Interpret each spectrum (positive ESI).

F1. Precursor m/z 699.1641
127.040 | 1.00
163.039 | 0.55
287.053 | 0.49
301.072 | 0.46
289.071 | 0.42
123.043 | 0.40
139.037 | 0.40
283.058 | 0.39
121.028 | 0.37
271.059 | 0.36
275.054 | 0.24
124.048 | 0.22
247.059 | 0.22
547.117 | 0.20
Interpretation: Ion C37H31O14+, likely [M+H]+ of C37H30O14; structure open. Confidence 0.92. RT 7.5 min.
Annotated peaks: 547.117 C36H19O6+ | 289.071 C15H13O6+ | 287.053 C15H11O6+ | 275.054 C14H11O6+ | 271.059 C15H11O5+ | 247.059 C13H11O5+ | 163.039 C9H7O3+ | 123.043 C7H7O2+ | 121.028 C7H5O2+

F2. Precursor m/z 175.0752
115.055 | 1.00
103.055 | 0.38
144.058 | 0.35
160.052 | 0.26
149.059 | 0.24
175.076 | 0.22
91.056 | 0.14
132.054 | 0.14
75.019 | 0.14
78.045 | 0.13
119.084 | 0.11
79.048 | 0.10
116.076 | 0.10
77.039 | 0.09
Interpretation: Ion C11H11O2+, likely [M+H]+ of C11H10O2; structure open. Confidence 0.87. RT 7.7 min.
Annotated peaks: 175.076 C11H11O2+ (precursor) | 160.052 C10H8O2+• | 149.059 C9H9O2+ (C2H2 lost) | 119.084 C9H11+ (C2O2 lost) | 115.055 C9H7+ (C2H4O2 lost) | 78.045 C6H6+• | 77.039 C6H5+ (C5H6O2 lost)
Possible structures (probability): 4-Methoxy-1-naphthol, COc1ccc(O)c2ccccc12 as [M+H]+ 0.13 | 9-methoxy-1-benzoxepine, COc1cccc2c1OC=CC=C2 as [M+H]+ 0.05 | Dehydrozingerone, COc1cc(C=CC(C)=O)ccc1O as [M+H-H2O]+ 0.04 | something else 0.78

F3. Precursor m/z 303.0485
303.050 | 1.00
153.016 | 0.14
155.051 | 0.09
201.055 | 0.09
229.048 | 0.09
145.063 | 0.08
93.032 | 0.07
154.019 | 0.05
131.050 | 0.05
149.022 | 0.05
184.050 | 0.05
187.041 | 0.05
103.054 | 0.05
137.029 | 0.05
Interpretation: Composition C15H11O7+; not identified further. RT 8.3 min.

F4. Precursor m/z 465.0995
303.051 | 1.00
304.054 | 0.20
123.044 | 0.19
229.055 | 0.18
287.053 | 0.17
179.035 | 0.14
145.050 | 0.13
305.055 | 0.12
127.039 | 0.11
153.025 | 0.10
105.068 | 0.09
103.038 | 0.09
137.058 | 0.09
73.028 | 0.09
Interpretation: Composition C21H21O12+; not identified further. RT 8.4 min.

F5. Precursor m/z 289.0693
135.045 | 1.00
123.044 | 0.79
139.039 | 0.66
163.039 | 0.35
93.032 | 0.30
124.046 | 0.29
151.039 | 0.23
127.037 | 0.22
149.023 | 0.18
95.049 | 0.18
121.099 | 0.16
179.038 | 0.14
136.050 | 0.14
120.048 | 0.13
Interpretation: Composition C15H13O6+; not identified further. RT 8.5 min.

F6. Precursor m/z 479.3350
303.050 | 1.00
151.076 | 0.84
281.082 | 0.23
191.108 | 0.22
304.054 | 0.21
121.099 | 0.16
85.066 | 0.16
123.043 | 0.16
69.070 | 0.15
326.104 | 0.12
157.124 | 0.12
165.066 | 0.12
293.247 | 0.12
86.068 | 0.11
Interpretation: Best ion formula, uncertain: C28H47O6+. Some main peaks are unassigned, so the spectrum may be mixed. RT 9.2 min.

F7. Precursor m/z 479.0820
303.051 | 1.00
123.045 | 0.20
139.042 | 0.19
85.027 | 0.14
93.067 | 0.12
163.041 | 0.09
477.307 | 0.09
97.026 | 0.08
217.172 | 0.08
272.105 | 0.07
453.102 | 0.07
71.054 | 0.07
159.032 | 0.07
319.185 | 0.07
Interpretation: Best ion formula, uncertain: C21H19O13+. RT 10.3 min.

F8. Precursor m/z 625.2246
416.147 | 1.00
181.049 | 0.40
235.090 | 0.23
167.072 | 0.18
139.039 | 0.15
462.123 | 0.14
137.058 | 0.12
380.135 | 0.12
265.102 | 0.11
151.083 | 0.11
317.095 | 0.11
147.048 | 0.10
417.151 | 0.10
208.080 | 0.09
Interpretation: By mass alone: 139.039 C7H7O3+. No formula scored well. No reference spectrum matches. RT 10.9 min.

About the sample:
Source: Nepenthes x ventrata
Mass spectrometer: Bruker Daltonics maXis series
Preparation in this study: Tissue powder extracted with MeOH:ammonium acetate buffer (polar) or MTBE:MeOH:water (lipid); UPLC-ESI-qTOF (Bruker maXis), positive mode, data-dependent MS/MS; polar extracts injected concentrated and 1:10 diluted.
Method: concentrated injection, positive mode
Extract: polar (methanol buffer)
Material: leaf blade
Treatment: untreated (no prey)
Time: 72 h
Project: MetaboLights MTBLS1783 - GNPS Metabolomics Analysis Reveals Tissue-Specific Metabolite Compositions in Leaf Blade and Traps of Carnivorous Nepenthes Plants.
